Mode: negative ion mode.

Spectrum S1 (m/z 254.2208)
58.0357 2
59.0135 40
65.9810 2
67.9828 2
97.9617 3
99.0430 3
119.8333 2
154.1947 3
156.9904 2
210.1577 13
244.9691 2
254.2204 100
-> Composition C16H29O2-; not identified further. What was isolated is the M+1 isotope of that ion. Confidence 0.91. tR 73 s. Energy setting: 35.

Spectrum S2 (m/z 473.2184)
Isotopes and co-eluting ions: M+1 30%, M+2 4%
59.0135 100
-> Ion formula probably C26H33O8-. A better scan would help confirm this. Confidence 0.88. tR 74 s. Energy setting: 35.
Peaks:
59.0135: C2H3O2-

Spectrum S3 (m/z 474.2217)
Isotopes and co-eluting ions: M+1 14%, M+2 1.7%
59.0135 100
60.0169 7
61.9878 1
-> Ion formula probably C26H33O8-. What was isolated is the M+1 isotope of that ion. Confidence 0.88. tR 74 s. Energy setting: 35.

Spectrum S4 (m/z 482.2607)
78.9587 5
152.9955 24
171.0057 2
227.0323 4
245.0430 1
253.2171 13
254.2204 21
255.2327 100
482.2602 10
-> Likely the lipid LPG 16:1 (C22H43O9P, [M-H]-). What was isolated is the M+1 isotope of that ion. Confidence 0.81. tR 74 s. Energy setting: 35.

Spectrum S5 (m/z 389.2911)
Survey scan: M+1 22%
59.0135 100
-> Composition C21H41O6-; not identified further. A better scan would help confirm this. Confidence 0.94. tR 76 s. Energy setting: 35.
Peaks:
59.0135: C2H3O2-

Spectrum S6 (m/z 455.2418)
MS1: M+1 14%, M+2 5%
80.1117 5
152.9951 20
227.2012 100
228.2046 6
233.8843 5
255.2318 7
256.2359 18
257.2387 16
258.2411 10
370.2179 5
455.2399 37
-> A weak lead: LPG 14:0, C20H41O9P, [M-H]-. Confidence 0.86. tR 77 s. Energy setting: 35.
Peaks:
455.2399: precursor
255.2318: C16H31O2-
227.2012: C14H27O2-
152.9951: C3H6O5P-

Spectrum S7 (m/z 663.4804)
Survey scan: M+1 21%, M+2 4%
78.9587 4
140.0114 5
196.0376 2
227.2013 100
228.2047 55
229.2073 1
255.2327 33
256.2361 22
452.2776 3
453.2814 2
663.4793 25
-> Lipid PE 30:0 (C35H70NO8P, [M-H]-); chains and positions are not fixed. What was isolated is the M+1 isotope of that ion. Confidence 0.92. tR 80 s. Energy setting: 35.

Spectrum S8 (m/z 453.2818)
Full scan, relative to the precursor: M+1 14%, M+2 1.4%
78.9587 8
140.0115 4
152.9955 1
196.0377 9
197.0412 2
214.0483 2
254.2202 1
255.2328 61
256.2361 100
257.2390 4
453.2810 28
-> Composition C21H43NO7P-; not identified further. What was isolated is the M+1 isotope of that ion. tR 80 s. Energy setting: 35.

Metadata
Organism: Vibrio cholerae
Mass spectrometer: Thermo Fusion Orbitrap
Sample: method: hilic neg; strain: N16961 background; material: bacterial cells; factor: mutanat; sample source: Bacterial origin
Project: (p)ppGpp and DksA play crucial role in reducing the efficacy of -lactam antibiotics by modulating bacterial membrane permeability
